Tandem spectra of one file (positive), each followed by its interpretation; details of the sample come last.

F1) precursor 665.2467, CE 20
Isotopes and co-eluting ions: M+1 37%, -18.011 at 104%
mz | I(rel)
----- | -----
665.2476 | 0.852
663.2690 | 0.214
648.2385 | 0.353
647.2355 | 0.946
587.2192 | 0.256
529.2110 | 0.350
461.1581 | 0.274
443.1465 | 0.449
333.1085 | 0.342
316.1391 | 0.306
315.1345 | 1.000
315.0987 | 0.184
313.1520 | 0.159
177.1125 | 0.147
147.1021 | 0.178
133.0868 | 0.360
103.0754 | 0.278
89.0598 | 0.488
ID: Mass differences fit H2O to 647.2355. Candidate ion formulas, none certain: C36H43O8P2+, score 0.52; C33H37N4O11+, score 0.21. If right, neutral C36H42O8P2, [M+H]+. Under C36H43O8P2+: assigned ions: 647.2355 C36H41O7P2+, 315.1345 C15H24O5P+, 147.1021 C7H15O3+, 103.0754 C5H11O2+. Eluted at 154 s.

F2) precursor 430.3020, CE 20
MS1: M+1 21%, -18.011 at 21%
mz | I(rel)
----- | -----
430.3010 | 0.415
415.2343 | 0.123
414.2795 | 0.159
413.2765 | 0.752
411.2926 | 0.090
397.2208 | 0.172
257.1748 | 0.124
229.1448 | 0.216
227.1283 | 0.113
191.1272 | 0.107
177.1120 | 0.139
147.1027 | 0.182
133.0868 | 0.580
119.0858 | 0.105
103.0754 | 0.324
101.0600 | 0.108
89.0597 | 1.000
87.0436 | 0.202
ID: Likely formula C19H40O9 ([M+NH4]+, ion C19H44NO9+). Confidence 0.88. Eluted at 132 s.
Peak formulas, by exact mass: m/z 87.0436 C4H7O2+; m/z 89.0597 C4H9O2+; m/z 101.0600 C5H9O2+; m/z 103.0754 C5H11O2+; m/z 119.0858 C9H11+; m/z 133.0868 C6H13O3+; m/z 147.1027 C7H15O3+; m/z 177.1120 C8H17O4+; m/z 191.1272 C9H19O4+; m/z 227.1283 C12H19O4+; m/z 229.1448 C12H21O4+; m/z 413.2765 C19H41O9+ (NH3 lost); m/z 430.3010 C19H44NO9+ (precursor)

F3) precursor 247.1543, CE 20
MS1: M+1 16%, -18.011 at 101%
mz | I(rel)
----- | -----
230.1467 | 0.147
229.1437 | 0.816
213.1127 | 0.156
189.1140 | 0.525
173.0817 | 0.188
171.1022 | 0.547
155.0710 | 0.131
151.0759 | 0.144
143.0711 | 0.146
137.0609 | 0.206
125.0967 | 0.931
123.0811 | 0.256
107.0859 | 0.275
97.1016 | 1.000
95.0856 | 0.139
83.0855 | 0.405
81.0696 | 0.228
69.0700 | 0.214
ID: Tentatively 9-(3-hydroxypropoxy)-9-oxononanoic acid, O=C(O)CCCCCCCC(=O)OCCCO (C12H22O5, [M+H]+). Confidence 0.64. Eluted at 140 s.
Possible structures for C12H22O5 [M+H]+ (probability): 9-(3-hydroxypropoxy)-9-oxononanoic acid, O=C(O)CCCCCCCC(=O)OCCCO: 0.64; 9-(2-hydroxypropoxy)-9-oxononanoic acid, CC(O)COC(=O)CCCCCCCC(=O)O: 0.05; other: 0.31
Peak formulas, by exact mass: m/z 69.0700 C5H9+ (C7H14O5 lost); m/z 81.0696 C6H9+ (C6H14O5 lost); m/z 83.0855 C6H11+ (C6H12O5 lost); m/z 95.0856 C7H11+ (C5H12O5 lost); m/z 97.1016 C7H13+ (C5H10O5 lost); m/z 107.0859 C8H11+ (C4H12O5 lost); m/z 123.0811 C8H11O+ (C4H12O4 lost); m/z 125.0967 C8H13O+ (C4H10O4 lost); m/z 143.0711 C7H11O3+ (C5H12O2 lost); m/z 151.0759 C9H11O2+ (C3H12O3 lost); m/z 171.1022 C9H15O3+ (C3H8O2 lost); m/z 173.0817 C8H13O4+ (C4H10O lost); m/z 189.1140 C9H17O4+ (C3H6O lost); m/z 213.1127 C11H17O4+ (CH6O lost); m/z 229.1437 C12H21O4+ (H2O lost)

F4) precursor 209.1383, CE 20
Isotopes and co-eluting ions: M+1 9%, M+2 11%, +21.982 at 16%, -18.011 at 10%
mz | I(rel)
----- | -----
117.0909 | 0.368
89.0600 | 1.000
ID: Ion formula probably C9H21O5+. Confidence 0.81. Eluted at 156 s.
Peak formulas, by exact mass: m/z 89.0600 C4H9O2+ (C5H12O3 lost); m/z 117.0909 C6H13O2+ (C3H8O3 lost)

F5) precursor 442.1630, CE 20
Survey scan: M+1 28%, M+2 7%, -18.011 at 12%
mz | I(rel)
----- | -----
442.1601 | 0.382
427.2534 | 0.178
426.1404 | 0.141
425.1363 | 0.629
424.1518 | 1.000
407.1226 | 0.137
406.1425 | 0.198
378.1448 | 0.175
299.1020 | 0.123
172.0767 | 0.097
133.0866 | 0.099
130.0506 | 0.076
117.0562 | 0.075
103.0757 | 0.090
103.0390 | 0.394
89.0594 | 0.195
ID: Mass differences fit NH3 to 425.1363, H2O to 424.1518, 2 H2O to 406.1425, CH2O2 + H2O to 378.1448. Candidate ion formulas, none certain: C22H24N3O7+, score 0.62. If right, neutral C22H23N3O7, [M+H]+. Under C22H24N3O7+: fragments: 425.1363 C22H21N2O7+, 424.1518 C22H22N3O6+, 407.1226 C22H19N2O6+, 406.1425 C22H20N3O5+, 378.1448 C21H20N3O4+, 299.1020 C16H15N2O4+, 172.0767 C11H10NO+, 133.0866 C6H13O3+, 130.0506 C5H8NO3+, 117.0562 C5H9O3+, 103.0757 C5H11O2+, 103.0390 C4H7O3+, 89.0594 C4H9O2+. Eluted at 157 s.

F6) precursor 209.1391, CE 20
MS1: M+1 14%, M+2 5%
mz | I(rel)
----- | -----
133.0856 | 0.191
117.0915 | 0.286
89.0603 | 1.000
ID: Composition C9H21O5+; not identified further. Confidence 0.99. Eluted at 158 s.
Possible structures for C9H20O5 [M+H]+ (probability): COCCOCCOCCOCCO: 0.11; other: 0.89
Peak formulas, by exact mass: m/z 89.0603 C4H9O2+ (C5H12O3 lost); m/z 117.0915 C6H13O2+ (C3H8O3 lost); m/z 133.0856 C6H13O3+ (C3H8O2 lost)

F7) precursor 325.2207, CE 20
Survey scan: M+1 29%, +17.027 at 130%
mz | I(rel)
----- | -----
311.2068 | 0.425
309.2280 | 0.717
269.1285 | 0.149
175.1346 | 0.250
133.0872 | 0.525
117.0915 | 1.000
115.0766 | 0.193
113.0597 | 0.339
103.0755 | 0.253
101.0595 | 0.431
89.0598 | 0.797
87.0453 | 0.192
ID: Likely formula C15H32O7 ([M+H]+, ion C15H33O7+). Class: Organooxygen compounds. Confidence 0.79. Eluted at 136 s.
Peak formulas, by exact mass: m/z 87.0453 C4H7O2+; m/z 89.0598 C4H9O2+; m/z 101.0595 C5H9O2+; m/z 103.0755 C5H11O2+; m/z 113.0597 C6H9O2+; m/z 115.0766 C6H11O2+; m/z 117.0915 C6H13O2+; m/z 133.0872 C6H13O3+ (C9H20O4 lost); m/z 175.1346 C9H19O3+ (C6H14O4 lost); m/z 311.2068 C14H31O7+ (CH2 lost)

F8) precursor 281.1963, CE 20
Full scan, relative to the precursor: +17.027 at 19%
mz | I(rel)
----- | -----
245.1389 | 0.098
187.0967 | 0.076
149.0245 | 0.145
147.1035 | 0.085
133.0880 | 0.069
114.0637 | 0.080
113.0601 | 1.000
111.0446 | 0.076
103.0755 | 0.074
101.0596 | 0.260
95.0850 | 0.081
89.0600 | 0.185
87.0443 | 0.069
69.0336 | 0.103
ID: Ion formula probably C13H29O6+. This ion alone may not settle the call. Confidence 0.80. Eluted at 135 s.
Peak formulas, by exact mass: m/z 69.0336 C4H5O+; m/z 87.0443 C4H7O2+ (C9H22O4 lost); m/z 89.0600 C4H9O2+ (C9H20O4 lost); m/z 95.0850 C7H11+ (C6H18O6 lost); m/z 101.0596 C5H9O2+ (C8H20O4 lost); m/z 103.0755 C5H11O2+ (C8H18O4 lost); m/z 111.0446 C6H7O2+ (C7H22O4 lost); m/z 113.0601 C6H9O2+ (C7H20O4 lost); m/z 147.1035 C7H15O3+ (C6H14O3 lost)

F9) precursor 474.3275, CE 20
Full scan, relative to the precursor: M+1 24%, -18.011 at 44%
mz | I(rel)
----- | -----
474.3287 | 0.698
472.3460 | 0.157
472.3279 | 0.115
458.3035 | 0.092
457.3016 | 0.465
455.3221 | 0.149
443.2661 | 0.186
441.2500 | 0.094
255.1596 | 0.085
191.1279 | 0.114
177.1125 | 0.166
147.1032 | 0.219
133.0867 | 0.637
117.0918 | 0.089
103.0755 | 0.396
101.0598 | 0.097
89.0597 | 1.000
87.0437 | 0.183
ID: Likely formula C21H44O10 ([M+NH4]+, ion C21H48NO10+). Confidence 0.88. Eluted at 133 s.
Peak formulas, by exact mass: m/z 87.0437 C4H7O2+; m/z 89.0597 C4H9O2+; m/z 101.0598 C5H9O2+; m/z 103.0755 C5H11O2+; m/z 117.0918 C6H13O2+; m/z 133.0867 C6H13O3+; m/z 147.1032 C7H15O3+; m/z 177.1125 C8H17O4+; m/z 191.1279 C9H19O4+; m/z 255.1596 C14H23O4+; m/z 457.3016 C21H45O10+ (NH3 lost); m/z 474.3287 C21H48NO10+ (precursor)

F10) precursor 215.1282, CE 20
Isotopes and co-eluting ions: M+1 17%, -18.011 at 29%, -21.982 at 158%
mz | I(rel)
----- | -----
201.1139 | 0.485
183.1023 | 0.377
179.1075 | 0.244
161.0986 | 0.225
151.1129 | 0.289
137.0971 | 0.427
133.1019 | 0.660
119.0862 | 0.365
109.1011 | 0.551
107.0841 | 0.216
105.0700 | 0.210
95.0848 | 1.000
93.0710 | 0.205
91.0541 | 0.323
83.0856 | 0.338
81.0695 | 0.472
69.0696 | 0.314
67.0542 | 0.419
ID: Likely formula C11H18O4 ([M+H]+, ion C11H19O4+). Confidence 0.78. Eluted at 146 s.
Possible structures for C11H18O4 [M+H]+ (probability): 2,2'-(3-methylcyclohexane-1,1-diyl)diacetic acid, CC1CCCC(CC(=O)O)(CC(=O)O)C1: 0.41; other: 0.59
Peak formulas, by exact mass: m/z 67.0542 C5H7+ (C6H12O4 lost); m/z 69.0696 C5H9+ (C6H10O4 lost); m/z 81.0695 C6H9+ (C5H10O4 lost); m/z 83.0856 C6H11+ (C5H8O4 lost); m/z 91.0541 C7H7+ (C4H12O4 lost); m/z 93.0710 C7H9+ (C4H10O4 lost); m/z 95.0848 C7H11+ (C4H8O4 lost); m/z 105.0700 C8H9+ (C3H10O4 lost); m/z 109.1011 C8H13+ (C3H6O4 lost); m/z 119.0862 C9H11+ (C2H8O4 lost); m/z 133.1019 C10H13+ (CH6O4 lost); m/z 137.0971 C9H13O+ (C2H6O3 lost); m/z 151.1129 C10H15O+ (CH2O2 + H2O lost); m/z 179.1075 C11H15O2+ (2 H2O lost); m/z 183.1023 C10H15O3+ (CH4O lost); m/z 201.1139 C10H17O4+ (CH2 lost)

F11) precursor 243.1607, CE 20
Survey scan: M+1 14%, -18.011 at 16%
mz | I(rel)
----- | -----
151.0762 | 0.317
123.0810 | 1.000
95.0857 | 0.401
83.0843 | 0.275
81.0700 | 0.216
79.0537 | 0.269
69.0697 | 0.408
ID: Likely formula C13H22O4 ([M+H]+, ion C13H23O4+). This scan alone may not settle the call. Confidence 0.71. Eluted at 138 s.
Peak formulas, by exact mass: m/z 69.0697 C5H9+ (C8H14O4 lost); m/z 79.0537 C6H7+ (C7H16O4 lost); m/z 81.0700 C6H9+ (C7H14O4 lost); m/z 83.0843 C6H11+ (C7H12O4 lost); m/z 95.0857 C7H11+ (C6H12O4 lost); m/z 123.0810 C8H11O+ (C5H12O3 lost)

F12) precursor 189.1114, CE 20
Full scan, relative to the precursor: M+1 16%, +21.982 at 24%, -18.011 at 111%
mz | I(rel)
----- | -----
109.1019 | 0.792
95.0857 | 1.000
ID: Composition C9H17O4+; not identified further. May be an in-source fragment. Confidence 0.97. Eluted at 139 s.
Peak formulas, by exact mass: m/z 95.0857 C7H11+ (C2H6O4 lost); m/z 109.1019 C8H13+ (CH4O4 lost)

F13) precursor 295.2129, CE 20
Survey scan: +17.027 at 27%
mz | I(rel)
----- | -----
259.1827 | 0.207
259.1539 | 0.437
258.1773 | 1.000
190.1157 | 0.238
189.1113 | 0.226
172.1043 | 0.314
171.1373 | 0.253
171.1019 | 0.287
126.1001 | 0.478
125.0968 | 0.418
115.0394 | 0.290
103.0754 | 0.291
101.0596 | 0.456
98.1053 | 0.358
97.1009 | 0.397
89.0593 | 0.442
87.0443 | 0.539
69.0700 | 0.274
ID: Small ions: 97.1009 C7H13+, 89.0593 C4H9O2+, 87.0443 C4H7O2+, 69.0700 C5H9+. Eluted at 132 s.

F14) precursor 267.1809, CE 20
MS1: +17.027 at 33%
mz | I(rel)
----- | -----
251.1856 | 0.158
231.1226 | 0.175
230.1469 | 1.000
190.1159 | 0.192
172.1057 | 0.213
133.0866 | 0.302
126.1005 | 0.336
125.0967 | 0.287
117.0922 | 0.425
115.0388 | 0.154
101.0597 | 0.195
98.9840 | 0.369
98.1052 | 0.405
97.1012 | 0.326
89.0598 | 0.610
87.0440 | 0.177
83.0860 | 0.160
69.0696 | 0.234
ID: Likely formula C12H26O6 ([M+H]+, ion C12H27O6+). This ion alone may not settle the call. Confidence 0.88. Eluted at 143 s.
Peak formulas, by exact mass: m/z 69.0696 C5H9+ (C7H18O6 lost); m/z 83.0860 C6H11+ (C6H16O6 lost); m/z 87.0440 C4H7O2+ (C8H20O4 lost); m/z 89.0598 C4H9O2+ (C8H18O4 lost); m/z 97.1012 C7H13+ (C5H14O6 lost); m/z 101.0597 C5H9O2+ (C7H18O4 lost); m/z 115.0388 C5H7O3+ (C7H20O3 lost); m/z 117.0922 C6H13O2+ (C6H14O4 lost); m/z 125.0967 C8H13O+ (C4H14O5 lost); m/z 133.0866 C6H13O3+ (C6H14O3 lost)

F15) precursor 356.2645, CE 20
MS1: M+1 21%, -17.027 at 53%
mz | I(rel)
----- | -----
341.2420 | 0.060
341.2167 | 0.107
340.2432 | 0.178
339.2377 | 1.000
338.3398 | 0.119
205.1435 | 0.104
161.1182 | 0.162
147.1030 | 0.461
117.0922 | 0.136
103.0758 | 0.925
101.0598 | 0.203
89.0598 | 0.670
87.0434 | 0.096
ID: Likely formula C16H34O7 ([M+NH4]+, ion C16H38NO7+). This scan alone may not settle the call. Confidence 0.91. Eluted at 133 s.
Possible structures for C16H34O7 [M+NH4]+ (probability): OCCCOCCCOCCCOCCCOCCOCCO (in silico): 0.07; CC(O)COC(C)COC(C)COC(C)COCCOCCO: 0.04; other: 0.89
Peak formulas, by exact mass: m/z 87.0434 C4H7O2+; m/z 89.0598 C4H9O2+; m/z 101.0598 C5H9O2+; m/z 103.0758 C5H11O2+; m/z 117.0922 C6H13O2+; m/z 147.1030 C7H15O3+; m/z 161.1182 C8H17O3+ (C8H21NO4 lost); m/z 339.2377 C16H35O7+ (NH3 lost)

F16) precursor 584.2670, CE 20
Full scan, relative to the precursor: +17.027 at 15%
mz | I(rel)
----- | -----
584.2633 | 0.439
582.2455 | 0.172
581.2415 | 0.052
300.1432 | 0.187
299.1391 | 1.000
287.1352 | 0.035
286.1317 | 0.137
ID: Unknown. Eluted at 159 s.

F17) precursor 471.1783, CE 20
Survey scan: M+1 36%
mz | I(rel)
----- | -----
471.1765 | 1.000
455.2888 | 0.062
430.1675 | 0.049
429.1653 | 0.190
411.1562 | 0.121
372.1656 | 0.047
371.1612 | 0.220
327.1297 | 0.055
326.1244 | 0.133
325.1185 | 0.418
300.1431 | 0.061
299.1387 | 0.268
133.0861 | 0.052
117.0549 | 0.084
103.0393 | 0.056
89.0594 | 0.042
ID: Mass differences fit C2H2O to 429.1653, C2H4O2 to 411.1562, C6H10O4 to 325.1185. Small ions: 117.0549 C5H9O3+, 103.0393 C4H7O3+, 89.0594 C4H9O2+. Candidate ion formulas, none certain: C24H27N2O8+, score 0.09. Eluted at 157 s.

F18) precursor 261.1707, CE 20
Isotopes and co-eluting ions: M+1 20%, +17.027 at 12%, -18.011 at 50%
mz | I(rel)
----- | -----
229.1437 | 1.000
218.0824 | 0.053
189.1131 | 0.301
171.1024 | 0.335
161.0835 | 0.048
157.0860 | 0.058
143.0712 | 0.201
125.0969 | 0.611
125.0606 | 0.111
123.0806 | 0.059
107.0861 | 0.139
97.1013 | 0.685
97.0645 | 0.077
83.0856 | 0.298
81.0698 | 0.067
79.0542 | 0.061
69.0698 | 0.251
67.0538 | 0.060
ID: Likely formula C13H24O5 ([M+H]+, ion C13H25O5+). Confidence 0.90. Eluted at 144 s.
Possible structures for C13H24O5 [M+H]+ (probability): 9-(4-hydroxybutoxy)-9-oxononanoic acid, O=C(O)CCCCCCCC(=O)OCCCCO: 0.19; COCCCOC(=O)CCCCCCCC(=O)O (in silico): 0.11; 9-(3-hydroxybutoxy)-9-oxononanoic acid, CC(O)CCOC(=O)CCCCCCCC(=O)O: 0.04; other: 0.66
Peak formulas, by exact mass: m/z 67.0538 C5H7+ (C8H18O5 lost); m/z 69.0698 C5H9+ (C8H16O5 lost); m/z 79.0542 C6H7+ (C7H18O5 lost); m/z 81.0698 C6H9+ (C7H16O5 lost); m/z 83.0856 C6H11+ (C7H14O5 lost); m/z 97.0645 C6H9O+ (C7H16O4 lost); m/z 97.1013 C7H13+ (C6H12O5 lost); m/z 107.0861 C8H11+ (C5H14O5 lost); m/z 123.0806 C8H11O+ (C5H14O4 lost); m/z 125.0606 C7H9O2+ (C6H16O3 lost); m/z 125.0969 C8H13O+ (C5H12O4 lost); m/z 143.0712 C7H11O3+ (C6H14O2 lost); m/z 157.0860 C8H13O3+ (C5H12O2 lost); m/z 171.1024 C9H15O3+ (C4H10O2 lost); m/z 189.1131 C9H17O4+ (C4H8O lost); m/z 229.1437 C12H21O4+ (CH4O lost)

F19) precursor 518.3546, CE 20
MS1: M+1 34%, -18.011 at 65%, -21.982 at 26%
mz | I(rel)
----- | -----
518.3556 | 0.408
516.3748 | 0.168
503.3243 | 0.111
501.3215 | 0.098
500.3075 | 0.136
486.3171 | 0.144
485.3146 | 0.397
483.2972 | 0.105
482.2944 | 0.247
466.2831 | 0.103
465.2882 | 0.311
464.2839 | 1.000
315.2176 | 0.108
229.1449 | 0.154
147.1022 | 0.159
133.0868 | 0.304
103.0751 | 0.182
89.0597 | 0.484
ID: Ion formula probably C23H52NO11+. The call may need more than this one scan. Some main peaks are unassigned, so the spectrum may be mixed. Eluted at 134 s.

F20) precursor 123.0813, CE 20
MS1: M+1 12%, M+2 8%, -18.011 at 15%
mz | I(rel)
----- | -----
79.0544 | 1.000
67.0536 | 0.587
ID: Composition C8H11O+; not identified further. Confidence 0.99. Eluted at 160 s.
Peak formulas, by exact mass: m/z 67.0536 C5H7+ (C3H4O lost); m/z 79.0544 C6H7+ (C2H4O lost)

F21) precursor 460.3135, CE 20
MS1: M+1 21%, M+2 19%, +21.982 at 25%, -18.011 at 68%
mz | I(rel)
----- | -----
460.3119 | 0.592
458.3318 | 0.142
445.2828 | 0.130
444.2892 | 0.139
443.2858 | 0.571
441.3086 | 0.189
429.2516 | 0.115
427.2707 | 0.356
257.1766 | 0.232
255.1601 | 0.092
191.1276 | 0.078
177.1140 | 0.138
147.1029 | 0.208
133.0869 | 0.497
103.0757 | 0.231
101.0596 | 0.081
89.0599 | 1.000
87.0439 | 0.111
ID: Ion formula probably C20H46NO10+. Confidence 0.69. Eluted at 142 s.
Peak formulas, by exact mass: m/z 87.0439 C4H7O2+; m/z 89.0599 C4H9O2+; m/z 101.0596 C5H9O2+; m/z 103.0757 C5H11O2+; m/z 133.0869 C6H13O3+; m/z 147.1029 C7H15O3+; m/z 177.1140 C8H17O4+; m/z 191.1276 C9H19O4+; m/z 443.2858 C20H43O10+ (NH3 lost); m/z 460.3119 C20H46NO10+ (precursor)

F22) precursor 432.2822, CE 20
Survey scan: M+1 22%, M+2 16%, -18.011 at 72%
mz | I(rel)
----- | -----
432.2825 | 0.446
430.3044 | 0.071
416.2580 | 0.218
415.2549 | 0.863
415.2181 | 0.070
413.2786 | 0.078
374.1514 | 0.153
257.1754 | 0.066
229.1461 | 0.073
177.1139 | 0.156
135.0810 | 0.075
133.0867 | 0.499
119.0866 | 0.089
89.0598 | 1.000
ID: Likely Nonaethylene glycol, OCCOCCOCCOCCOCCOCCOCCOCCOCCO (C18H38O10, [M+NH4]+). Class: Organooxygen compounds. Confidence 0.83. Eluted at 154 s.
Possible structures for C18H38O10 [M+NH4]+ (probability): Nonaethylene glycol, OCCOCCOCCOCCOCCOCCOCCOCCOCCO: 0.83; other: 0.17
Peak formulas, by exact mass: m/z 89.0598 C4H9O2+; m/z 119.0866 C9H11+; m/z 133.0867 C6H13O3+; m/z 135.0810 C9H11O+; m/z 177.1139 C8H17O4+; m/z 415.2549 C18H39O10+ (NH3 lost); m/z 432.2825 C18H42NO10+ (precursor)

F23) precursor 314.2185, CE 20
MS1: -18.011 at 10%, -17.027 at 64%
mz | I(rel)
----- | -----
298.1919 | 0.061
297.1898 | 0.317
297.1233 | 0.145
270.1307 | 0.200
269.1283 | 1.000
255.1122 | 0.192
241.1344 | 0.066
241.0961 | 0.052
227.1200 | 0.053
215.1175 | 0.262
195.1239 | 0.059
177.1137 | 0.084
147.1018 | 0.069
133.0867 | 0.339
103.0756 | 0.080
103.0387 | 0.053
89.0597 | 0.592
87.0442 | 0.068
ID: Ion formula probably C13H32NO7+. This ion alone may not settle the call. Some main peaks are unassigned, so the spectrum may be mixed. Eluted at 154 s.

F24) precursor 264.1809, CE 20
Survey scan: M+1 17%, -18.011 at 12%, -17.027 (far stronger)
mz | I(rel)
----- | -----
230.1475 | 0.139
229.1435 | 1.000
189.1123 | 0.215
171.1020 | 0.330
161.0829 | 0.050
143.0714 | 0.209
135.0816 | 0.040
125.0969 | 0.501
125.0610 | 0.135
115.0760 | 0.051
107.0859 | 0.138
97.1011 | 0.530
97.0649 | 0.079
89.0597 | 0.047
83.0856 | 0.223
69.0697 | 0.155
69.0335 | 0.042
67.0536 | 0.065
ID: [M+NH4]+ of C12H22O5; a weak lead is 9-(3-hydroxypropoxy)-9-oxononanoic acid, O=C(O)CCCCCCCC(=O)OCCCO or something close to it. Confidence 0.52. Eluted at 147 s.
Possible structures for C12H22O5 [M+NH4]+ (probability): 9-(3-hydroxypropoxy)-9-oxononanoic acid, O=C(O)CCCCCCCC(=O)OCCCO: 0.31; 9-(2-hydroxypropoxy)-9-oxononanoic acid, CC(O)COC(=O)CCCCCCCC(=O)O: 0.19; other: 0.50
Peak formulas, by exact mass: m/z 67.0536 C5H7+ (C7H19NO5 lost); m/z 69.0335 C4H5O+ (C8H21NO4 lost); m/z 69.0697 C5H9+ (C7H17NO5 lost); m/z 83.0856 C6H11+ (C6H15NO5 lost); m/z 89.0597 C4H9O2+ (C8H17NO3 lost); m/z 97.0649 C6H9O+ (C6H17NO4 lost); m/z 97.1011 C7H13+ (C5H13NO5 lost); m/z 107.0859 C8H11+ (C4H15NO5 lost); m/z 115.0760 C6H11O2+ (C6H15NO3 lost); m/z 125.0610 C7H9O2+ (C5H17NO3 lost); m/z 125.0969 C8H13O+ (C4H13NO4 lost); m/z 143.0714 C7H11O3+ (C5H15NO2 lost); m/z 161.0829 C7H13O4+ (C5H13NO lost); m/z 171.1020 C9H15O3+ (C3H11NO2 lost); m/z 189.1123 C9H17O4+ (C3H9NO lost); m/z 229.1435 C12H21O4+ (H2O + NH3 lost)

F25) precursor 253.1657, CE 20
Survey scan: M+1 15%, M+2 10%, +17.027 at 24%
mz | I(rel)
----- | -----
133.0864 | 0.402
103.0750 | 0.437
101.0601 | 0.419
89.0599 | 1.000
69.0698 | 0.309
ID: Likely formula C11H24O6 ([M+H]+, ion C11H25O6+). Confidence 0.83. Eluted at 153 s.
Possible structures for C11H24O6 [M+H]+ (probability): COCCOCCOCOCCOCCOC: 0.21; 2,5,8,11,14-Pentaoxahexadecan-16-ol, COCCOCCOCCOCCOCCO: 0.05; other: 0.74
Peak formulas, by exact mass: m/z 69.0698 C5H9+ (C6H16O6 lost); m/z 89.0599 C4H9O2+ (C7H16O4 lost); m/z 101.0601 C5H9O2+ (C6H16O4 lost); m/z 103.0750 C5H11O2+ (C6H14O4 lost); m/z 133.0864 C6H13O3+ (C5H12O3 lost)

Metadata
Species: Homo sapiens
Instrument: Bruker Impact II QqTOF
Method: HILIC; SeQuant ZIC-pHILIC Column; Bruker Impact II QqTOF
Clinical group: decompensated NAFLD-related cirrhosis
Material: serum
This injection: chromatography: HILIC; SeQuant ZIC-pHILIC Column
Study: Cirrhosis-related metabolomics study
Accession: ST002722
